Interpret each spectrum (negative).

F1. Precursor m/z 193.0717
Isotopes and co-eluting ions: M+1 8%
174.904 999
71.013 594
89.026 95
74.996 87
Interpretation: Tentative composition C7H13O6-. Some main peaks are unassigned, so the spectrum may be mixed. Elutes at 306 s. CE 30.

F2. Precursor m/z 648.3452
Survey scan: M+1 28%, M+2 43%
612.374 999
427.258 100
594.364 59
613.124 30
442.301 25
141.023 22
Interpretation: Candidate ion formulas, none certain: C32H55ClNO10- (92% of fragment height). Elutes at 306 s. CE 30.

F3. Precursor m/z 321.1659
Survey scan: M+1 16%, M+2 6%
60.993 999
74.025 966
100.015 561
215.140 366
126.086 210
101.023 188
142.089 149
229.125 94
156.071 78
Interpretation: Candidate ion formulas, none certain: C13H25N2O7- (72% of fragment height). Small ions: 74.025 C2H4NO2-. Elutes at 308 s. CE 30.

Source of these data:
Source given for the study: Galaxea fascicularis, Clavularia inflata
MS platform: ABI Sciex 6600 TripleTOF
Time: 72 h
Treatment: control (27 °C)
Method: HILIC, negative mode
Material: whole coral holobiont
Run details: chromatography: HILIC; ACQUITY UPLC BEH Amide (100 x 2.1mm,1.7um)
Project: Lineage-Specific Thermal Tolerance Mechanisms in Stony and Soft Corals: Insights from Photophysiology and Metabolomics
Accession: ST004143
